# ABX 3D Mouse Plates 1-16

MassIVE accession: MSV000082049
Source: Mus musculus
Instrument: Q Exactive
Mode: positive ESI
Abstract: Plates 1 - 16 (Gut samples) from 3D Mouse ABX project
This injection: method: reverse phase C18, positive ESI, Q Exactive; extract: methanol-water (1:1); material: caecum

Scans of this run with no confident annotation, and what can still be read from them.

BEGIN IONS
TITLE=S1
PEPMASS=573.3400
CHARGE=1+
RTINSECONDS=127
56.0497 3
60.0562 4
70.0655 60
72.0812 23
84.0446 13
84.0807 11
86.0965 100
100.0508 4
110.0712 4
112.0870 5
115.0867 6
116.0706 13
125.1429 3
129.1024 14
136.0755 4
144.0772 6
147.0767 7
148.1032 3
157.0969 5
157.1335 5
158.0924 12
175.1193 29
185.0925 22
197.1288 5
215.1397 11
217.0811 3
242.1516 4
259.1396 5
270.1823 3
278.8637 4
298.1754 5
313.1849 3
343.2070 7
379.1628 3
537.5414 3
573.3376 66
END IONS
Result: Fragments with one fitting formula: 158.0924 C6H12N3O2+, 147.0767 C5H11N2O3+, 129.1024 C6H13N2O+, 116.0706 C5H10NO2+, 115.0867 C5H11N2O+, 112.0870 C5H10N3+, 86.0965 C5H12N+, 84.0807 C5H10N+, 84.0446 C4H6NO+, 72.0812 C4H10N+, 70.0655 C4H8N+.

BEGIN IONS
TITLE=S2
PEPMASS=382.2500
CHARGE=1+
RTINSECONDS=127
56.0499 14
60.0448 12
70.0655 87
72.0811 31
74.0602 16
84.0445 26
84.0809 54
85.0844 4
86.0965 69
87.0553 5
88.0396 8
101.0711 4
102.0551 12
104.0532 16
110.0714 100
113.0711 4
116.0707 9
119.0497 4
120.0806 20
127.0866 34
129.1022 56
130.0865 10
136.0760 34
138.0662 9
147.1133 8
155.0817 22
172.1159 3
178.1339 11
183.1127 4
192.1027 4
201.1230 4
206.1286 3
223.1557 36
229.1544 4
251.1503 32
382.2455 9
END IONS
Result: Fragments with one fitting formula: 155.0817 C7H11N2O2+, 147.1133 C6H15N2O2+, 138.0662 C6H8N3O+, 136.0760 C8H10NO+, 130.0865 C6H12NO2+, 129.1022 C6H13N2O+, 127.0866 C6H11N2O+, 120.0806 C8H10N+, 116.0707 C5H10NO2+, 110.0714 C5H8N3+, 102.0551 C4H8NO2+, 88.0396 C3H6NO2+, 86.0965 C5H12N+, 84.0809 C5H10N+, 84.0445 C4H6NO+, 74.0602 C3H8NO+, 72.0811 C4H10N+, 70.0655 C4H8N+, 60.0448 C2H6NO+, 56.0499 C3H6N+.

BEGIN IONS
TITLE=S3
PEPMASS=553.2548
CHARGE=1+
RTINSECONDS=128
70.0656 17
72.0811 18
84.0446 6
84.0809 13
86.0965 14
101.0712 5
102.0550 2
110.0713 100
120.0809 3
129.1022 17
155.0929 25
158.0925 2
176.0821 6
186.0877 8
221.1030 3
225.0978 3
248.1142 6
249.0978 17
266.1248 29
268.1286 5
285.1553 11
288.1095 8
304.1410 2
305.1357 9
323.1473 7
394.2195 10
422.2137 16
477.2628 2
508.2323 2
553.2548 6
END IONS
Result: Tentative composition C23H37N8O6S+.
Fragment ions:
  m/z 553.2548 C23H37N8O6S+ (precursor)
  m/z 394.2195 C17H28N7O4+ (C6H9NO2S lost)
  m/z 285.1553 C12H21N4O4+
  m/z 266.1248 C11H16N5O3+
  m/z 249.0978 C11H13N4O3+
  m/z 186.0877 C7H12N3O3+
  m/z 176.0821 C9H10N3O+
  m/z 155.0929 C6H11N4O+
  m/z 129.1022 C6H13N2O+
  m/z 110.0713 C5H8N3+
  m/z 101.0712 C4H9N2O+
  m/z 86.0965 C5H12N+
  m/z 84.0809 C5H10N+
  m/z 84.0446 C4H6NO+
  m/z 72.0811 C4H10N+
  m/z 70.0656 C4H8N+

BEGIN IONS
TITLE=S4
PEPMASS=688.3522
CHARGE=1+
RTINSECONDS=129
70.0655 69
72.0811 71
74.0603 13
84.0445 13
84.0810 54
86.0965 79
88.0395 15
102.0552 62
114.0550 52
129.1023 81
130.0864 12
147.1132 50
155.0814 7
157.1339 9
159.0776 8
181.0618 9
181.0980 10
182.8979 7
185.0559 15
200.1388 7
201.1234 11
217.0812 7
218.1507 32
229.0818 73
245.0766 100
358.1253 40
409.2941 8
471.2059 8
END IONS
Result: Tentative composition C29H50N7O12+.
Fragment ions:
  m/z 471.2059 C15H31N6O11+
  m/z 245.0766 C9H13N2O6+
  m/z 229.0818 C9H13N2O5+
  m/z 218.1507 C9H20N3O3+
  m/z 217.0812 C8H13N2O5+
  m/z 201.1234 C9H17N2O3+
  m/z 200.1388 C9H18N3O2+
  m/z 185.0559 C7H9N2O4+
  m/z 181.0980 C9H13N2O2+
  m/z 181.0618 C8H9N2O3+
  m/z 157.1339 C8H17N2O+
  m/z 155.0814 C7H11N2O2+
  m/z 147.1132 C6H15N2O2+
  m/z 130.0864 C6H12NO2+
  m/z 129.1023 C6H13N2O+
  m/z 114.0550 C5H8NO2+
  m/z 102.0552 C4H8NO2+
  m/z 88.0395 C3H6NO2+
  m/z 86.0965 C5H12N+
  m/z 84.0810 C5H10N+
  m/z 84.0445 C4H6NO+
  m/z 74.0603 C3H8NO+
  m/z 72.0811 C4H10N+
  m/z 70.0655 C4H8N+

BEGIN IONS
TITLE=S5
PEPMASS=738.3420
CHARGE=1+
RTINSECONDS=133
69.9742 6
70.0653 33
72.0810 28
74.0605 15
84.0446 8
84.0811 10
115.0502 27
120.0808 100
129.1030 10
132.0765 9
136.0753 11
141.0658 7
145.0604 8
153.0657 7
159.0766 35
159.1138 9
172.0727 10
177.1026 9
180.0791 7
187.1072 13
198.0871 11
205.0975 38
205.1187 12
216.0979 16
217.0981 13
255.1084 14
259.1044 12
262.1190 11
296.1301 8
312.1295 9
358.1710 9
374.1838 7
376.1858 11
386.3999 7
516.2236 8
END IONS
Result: Fragments with one fitting formula: 159.0766 C6H11N2O3+, 145.0604 C5H9N2O3+, 141.0658 C6H9N2O2+, 129.1030 C6H13N2O+, 120.0808 C8H10N+, 115.0502 C4H7N2O2+, 84.0811 C5H10N+, 84.0446 C4H6NO+, 74.0605 C3H8NO+, 72.0810 C4H10N+, 70.0653 C4H8N+.

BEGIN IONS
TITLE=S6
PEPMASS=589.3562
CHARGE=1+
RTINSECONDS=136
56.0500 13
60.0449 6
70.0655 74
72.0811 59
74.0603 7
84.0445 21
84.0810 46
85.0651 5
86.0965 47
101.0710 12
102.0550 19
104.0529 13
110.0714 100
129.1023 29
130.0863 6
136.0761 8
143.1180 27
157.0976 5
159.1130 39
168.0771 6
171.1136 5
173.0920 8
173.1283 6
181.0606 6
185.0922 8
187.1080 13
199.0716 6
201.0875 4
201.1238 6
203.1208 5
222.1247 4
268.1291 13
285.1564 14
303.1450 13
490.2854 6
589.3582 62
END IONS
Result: Formula candidates: C26H49N6O9+ (96% of fragment height). Fragments with one fitting formula: 173.0920 C7H13N2O3+, 159.1130 C7H15N2O2+, 143.1180 C7H15N2O+, 136.0761 C8H10NO+, 130.0863 C6H12NO2+, 129.1023 C6H13N2O+, 110.0714 C5H8N3+, 102.0550 C4H8NO2+, 101.0710 C4H9N2O+, 86.0965 C5H12N+, 85.0651 C5H9O+, 84.0810 C5H10N+, 84.0445 C4H6NO+, 74.0603 C3H8NO+, 72.0811 C4H10N+, 70.0655 C4H8N+, 60.0449 C2H6NO+, 56.0500 C3H6N+.

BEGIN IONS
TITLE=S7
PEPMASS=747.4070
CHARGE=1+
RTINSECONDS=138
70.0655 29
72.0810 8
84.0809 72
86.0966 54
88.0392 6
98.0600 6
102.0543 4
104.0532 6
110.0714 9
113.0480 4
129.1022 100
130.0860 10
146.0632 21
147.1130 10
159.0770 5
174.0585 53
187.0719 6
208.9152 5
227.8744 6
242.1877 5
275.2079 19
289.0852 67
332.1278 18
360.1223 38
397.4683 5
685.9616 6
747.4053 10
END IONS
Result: C32H59N8O10S+; most likely C32H58N8O10S as [M+H]+. No structure assigned.
Fragment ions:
  m/z 747.4053 C32H59N8O10S+ (precursor)
  m/z 275.2079 C12H27N4O3+
  m/z 174.0585 C7H12NO2S+
  m/z 159.0770 C6H11N2O3+
  m/z 147.1130 C6H15N2O2+
  m/z 146.0632 C6H12NOS+
  m/z 130.0860 C6H12NO2+
  m/z 129.1022 C6H13N2O+
  m/z 110.0714 C5H8N3+
  m/z 104.0532 C4H10NS+
  m/z 102.0543 C4H8NO2+
  m/z 98.0600 C5H8NO+
  m/z 88.0392 C3H6NO2+
  m/z 86.0966 C5H12N+
  m/z 84.0809 C5H10N+
  m/z 72.0810 C4H10N+
  m/z 70.0655 C4H8N+

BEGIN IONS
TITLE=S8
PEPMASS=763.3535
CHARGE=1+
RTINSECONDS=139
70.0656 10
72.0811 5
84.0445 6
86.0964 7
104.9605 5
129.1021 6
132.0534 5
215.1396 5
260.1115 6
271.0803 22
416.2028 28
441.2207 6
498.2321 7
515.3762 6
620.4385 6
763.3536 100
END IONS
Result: C31H52N10NaO9S+; most likely C31H52N10O9S as [M+Na]+. No structure assigned. This ion alone may not settle the call.
Fragment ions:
  m/z 763.3536 C31H52N10NaO9S+ (precursor)
  m/z 215.1396 C10H19N2O3+
  m/z 132.0534 C5H7N3Na+
  m/z 129.1021 C6H13N2O+
  m/z 86.0964 C5H12N+
  m/z 84.0445 C4H6NO+
  m/z 72.0811 C4H10N+
  m/z 70.0656 C4H8N+

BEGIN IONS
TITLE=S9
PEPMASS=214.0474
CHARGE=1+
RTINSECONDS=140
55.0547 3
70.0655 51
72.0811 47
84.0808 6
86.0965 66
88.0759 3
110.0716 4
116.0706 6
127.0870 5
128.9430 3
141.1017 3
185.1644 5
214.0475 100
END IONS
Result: Tentative composition C10H9NNaO3+. The call may need more than this one scan.

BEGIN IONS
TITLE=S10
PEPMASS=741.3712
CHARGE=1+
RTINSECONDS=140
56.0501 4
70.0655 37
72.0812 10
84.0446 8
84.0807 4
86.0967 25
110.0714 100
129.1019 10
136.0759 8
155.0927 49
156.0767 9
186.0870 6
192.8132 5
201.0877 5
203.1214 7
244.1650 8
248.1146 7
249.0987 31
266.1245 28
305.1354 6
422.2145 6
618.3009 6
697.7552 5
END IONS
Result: C31H53N10O9S+; most likely C31H52N10O9S as [M+H]+. No structure assigned.
Fragment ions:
  m/z 248.1146 C11H14N5O2+
  m/z 244.1650 C11H22N3O3+
  m/z 203.1214 C9H19N2OS+
  m/z 186.0870 C7H12N3O3+
  m/z 156.0767 C6H10N3O2+
  m/z 155.0927 C6H11N4O+
  m/z 136.0759 C8H10NO+
  m/z 129.1019 C6H13N2O+
  m/z 110.0714 C5H8N3+
  m/z 86.0967 C5H12N+
  m/z 84.0807 C5H10N+
  m/z 84.0446 C4H6NO+
  m/z 72.0812 C4H10N+
  m/z 70.0655 C4H8N+
  m/z 56.0501 C3H6N+

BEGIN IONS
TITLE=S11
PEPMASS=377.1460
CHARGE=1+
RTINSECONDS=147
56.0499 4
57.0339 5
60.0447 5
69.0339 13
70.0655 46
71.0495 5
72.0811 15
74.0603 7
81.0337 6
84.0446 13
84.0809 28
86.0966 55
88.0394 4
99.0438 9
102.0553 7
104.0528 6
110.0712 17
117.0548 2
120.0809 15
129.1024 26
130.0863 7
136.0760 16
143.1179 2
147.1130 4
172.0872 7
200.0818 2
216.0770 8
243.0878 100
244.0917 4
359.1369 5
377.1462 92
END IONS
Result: [M+H]+ of C17H20N4O6, probably Riboflavin, Cc1cc2nc3c(=O)[nH]c(=O)nc-3n(CC(O)C(O)C(O)CO)c2cc1C.
Chance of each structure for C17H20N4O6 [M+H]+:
  Riboflavin, Cc1cc2nc3c(=O)[nH]c(=O)nc-3n(CC(O)C(O)C(O)CO)c2cc1C: 0.87
  none of these: 0.13
Fragment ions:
  m/z 377.1462 C17H21N4O6+ (precursor)
  m/z 359.1369 C17H19N4O5+ (H2O lost)
  m/z 243.0878 C12H11N4O2+ (C5H10O4 lost)
  m/z 216.0770 C11H10N3O2+ (C6H11NO4 lost)
  m/z 172.0872 C10H10N3+
  m/z 147.1130 C6H15N2O2+
  m/z 136.0760 C8H10NO+
  m/z 130.0863 C6H12NO2+
  m/z 129.1024 C6H13N2O+
  m/z 120.0809 C8H10N+
  m/z 110.0712 C5H8N3+
  m/z 102.0553 C4H8NO2+
  m/z 99.0438 C5H7O2+
  m/z 88.0394 C3H6NO2+
  m/z 86.0966 C5H12N+
  m/z 84.0809 C5H10N+
  m/z 84.0446 C4H6NO+
  m/z 81.0337 C5H5O+
  m/z 74.0603 C3H8NO+
  m/z 72.0811 C4H10N+
  m/z 71.0495 C4H7O+
  m/z 70.0655 C4H8N+
  m/z 69.0339 C4H5O+
  m/z 60.0447 C2H6NO+
  m/z 57.0339 C3H5O+
  m/z 56.0499 C3H6N+

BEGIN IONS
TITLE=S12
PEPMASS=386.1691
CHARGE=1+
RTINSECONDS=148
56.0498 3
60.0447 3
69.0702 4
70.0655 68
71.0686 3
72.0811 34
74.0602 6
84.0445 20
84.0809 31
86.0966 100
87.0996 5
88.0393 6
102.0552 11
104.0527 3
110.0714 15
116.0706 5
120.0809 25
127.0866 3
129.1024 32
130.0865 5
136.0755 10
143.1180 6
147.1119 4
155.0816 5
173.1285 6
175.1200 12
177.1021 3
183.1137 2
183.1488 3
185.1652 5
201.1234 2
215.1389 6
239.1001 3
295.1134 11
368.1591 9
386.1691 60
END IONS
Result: Tentative composition C20H24N3O5+. This ion alone may not settle the call.
Fragment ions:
  m/z 386.1691 C20H24N3O5+ (precursor)
  m/z 368.1591 C20H22N3O4+ (H2O lost)
  m/z 215.1389 C10H19N2O3+ (C10H5NO2 lost)
  m/z 173.1285 C8H17N2O2+
  m/z 155.0816 C7H11N2O2+
  m/z 143.1180 C7H15N2O+
  m/z 136.0755 C8H10NO+
  m/z 130.0865 C6H12NO2+
  m/z 129.1024 C6H13N2O+
  m/z 120.0809 C8H10N+
  m/z 116.0706 C5H10NO2+
  m/z 110.0714 C5H8N3+
  m/z 102.0552 C4H8NO2+
  m/z 88.0393 C3H6NO2+
  m/z 86.0966 C5H12N+
  m/z 84.0809 C5H10N+
  m/z 84.0445 C4H6NO+
  m/z 74.0602 C3H8NO+
  m/z 72.0811 C4H10N+
  m/z 70.0655 C4H8N+
  m/z 69.0702 C5H9+

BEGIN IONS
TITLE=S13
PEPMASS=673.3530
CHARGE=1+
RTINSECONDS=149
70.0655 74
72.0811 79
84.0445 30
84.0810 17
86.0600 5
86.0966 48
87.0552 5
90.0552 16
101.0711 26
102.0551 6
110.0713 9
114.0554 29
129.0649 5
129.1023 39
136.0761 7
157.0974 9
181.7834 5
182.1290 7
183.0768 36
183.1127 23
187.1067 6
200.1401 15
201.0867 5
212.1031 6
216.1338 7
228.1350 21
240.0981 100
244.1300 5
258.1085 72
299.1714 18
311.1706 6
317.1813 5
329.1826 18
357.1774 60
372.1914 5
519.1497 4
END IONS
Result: C28H49N8O11+; most likely C28H48N8O11 as [M+H]+. No structure assigned.
Fragment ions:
  m/z 372.1914 C20H26N3O4+
  m/z 317.1813 C13H25N4O5+
  m/z 258.1085 C10H16N3O5+
  m/z 240.0981 C10H14N3O4+
  m/z 228.1350 C10H18N3O3+
  m/z 216.1338 C9H18N3O3+
  m/z 212.1031 C9H14N3O3+
  m/z 201.0867 C8H13N2O4+
  m/z 200.1401 C9H18N3O2+
  m/z 183.1127 C9H15N2O2+
  m/z 183.0768 C8H11N2O3+
  m/z 182.1290 C9H16N3O+
  m/z 157.0974 C7H13N2O2+
  m/z 136.0761 C8H10NO+
  m/z 129.1023 C6H13N2O+
  m/z 114.0554 C5H8NO2+
  m/z 110.0713 C5H8N3+
  m/z 102.0551 C4H8NO2+
  m/z 101.0711 C4H9N2O+
  m/z 90.0552 C3H8NO2+
  m/z 87.0552 C3H7N2O+
  m/z 86.0966 C5H12N+
  m/z 86.0600 C4H8NO+
  m/z 84.0810 C5H10N+
  m/z 84.0445 C4H6NO+
  m/z 72.0811 C4H10N+
  m/z 70.0655 C4H8N+

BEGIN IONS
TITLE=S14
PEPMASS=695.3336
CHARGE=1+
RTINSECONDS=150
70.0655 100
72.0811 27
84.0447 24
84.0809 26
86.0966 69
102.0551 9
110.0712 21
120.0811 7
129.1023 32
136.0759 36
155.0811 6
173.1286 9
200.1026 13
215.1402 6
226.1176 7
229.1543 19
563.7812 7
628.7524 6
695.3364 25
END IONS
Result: Tentative composition C28H48N8NaO11+. This ion alone may not settle the call.
Fragment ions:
  m/z 695.3364 C28H48N8NaO11+ (precursor)
  m/z 229.1543 C11H21N2O3+
  m/z 200.1026 C8H14N3O3+
  m/z 173.1286 C8H17N2O2+
  m/z 155.0811 C7H11N2O2+
  m/z 136.0759 C8H10NO+
  m/z 129.1023 C6H13N2O+
  m/z 120.0811 C8H10N+
  m/z 110.0712 C5H8N3+
  m/z 102.0551 C4H8NO2+
  m/z 86.0966 C5H12N+
  m/z 84.0809 C5H10N+
  m/z 84.0447 C4H6NO+
  m/z 72.0811 C4H10N+
  m/z 70.0655 C4H8N+

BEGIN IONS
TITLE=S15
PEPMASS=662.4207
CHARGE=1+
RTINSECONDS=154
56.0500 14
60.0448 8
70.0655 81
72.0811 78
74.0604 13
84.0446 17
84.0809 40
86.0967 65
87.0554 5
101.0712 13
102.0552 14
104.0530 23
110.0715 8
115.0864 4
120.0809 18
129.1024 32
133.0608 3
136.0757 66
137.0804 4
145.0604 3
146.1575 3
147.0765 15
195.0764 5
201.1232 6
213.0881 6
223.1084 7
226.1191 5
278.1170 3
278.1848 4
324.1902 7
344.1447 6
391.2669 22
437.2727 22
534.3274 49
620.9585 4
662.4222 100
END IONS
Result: Tentative composition C31H57N7NaO7+.
Fragment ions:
  m/z 662.4222 C31H57N7NaO7+ (precursor)
  m/z 278.1848 C13H25N3NaO2+
  m/z 278.1170 C18H16NO2+
  m/z 226.1191 C10H16N3O3+
  m/z 201.1232 C9H17N2O3+
  m/z 195.0764 C9H11N2O3+
  m/z 147.0765 C5H11N2O3+
  m/z 136.0757 C8H10NO+
  m/z 129.1024 C6H13N2O+
  m/z 120.0809 C8H10N+
  m/z 115.0864 C5H11N2O+
  m/z 110.0715 C5H8N3+
  m/z 102.0552 C4H8NO2+
  m/z 101.0712 C4H9N2O+
  m/z 87.0554 C3H7N2O+
  m/z 86.0967 C5H12N+
  m/z 84.0809 C5H10N+
  m/z 84.0446 C4H6NO+
  m/z 74.0604 C3H8NO+
  m/z 72.0811 C4H10N+
  m/z 70.0655 C4H8N+
  m/z 60.0448 C2H6NO+
  m/z 56.0500 C3H6N+

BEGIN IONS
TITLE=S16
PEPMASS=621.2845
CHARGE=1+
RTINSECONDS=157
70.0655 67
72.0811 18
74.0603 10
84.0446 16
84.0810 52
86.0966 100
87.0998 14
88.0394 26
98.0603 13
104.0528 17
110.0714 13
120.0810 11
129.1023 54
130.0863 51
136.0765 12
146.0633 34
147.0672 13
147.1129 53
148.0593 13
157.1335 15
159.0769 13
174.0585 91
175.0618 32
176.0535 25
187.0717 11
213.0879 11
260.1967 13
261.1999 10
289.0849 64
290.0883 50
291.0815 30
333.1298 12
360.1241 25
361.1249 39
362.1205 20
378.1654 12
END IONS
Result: Tentative composition C26H42N6NaO10+. This ion alone may not settle the call.
Fragment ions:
  m/z 260.1967 C12H26N3O3+
  m/z 187.0717 C7H11N2O4+
  m/z 159.0769 C6H11N2O3+
  m/z 157.1335 C8H17N2O+
  m/z 147.1129 C6H15N2O2+
  m/z 136.0765 C8H10NO+
  m/z 130.0863 C6H12NO2+
  m/z 129.1023 C6H13N2O+
  m/z 120.0810 C8H10N+
  m/z 110.0714 C5H8N3+
  m/z 98.0603 C5H8NO+
  m/z 88.0394 C3H6NO2+
  m/z 86.0966 C5H12N+
  m/z 84.0810 C5H10N+
  m/z 84.0446 C4H6NO+
  m/z 74.0603 C3H8NO+
  m/z 72.0811 C4H10N+
  m/z 70.0655 C4H8N+
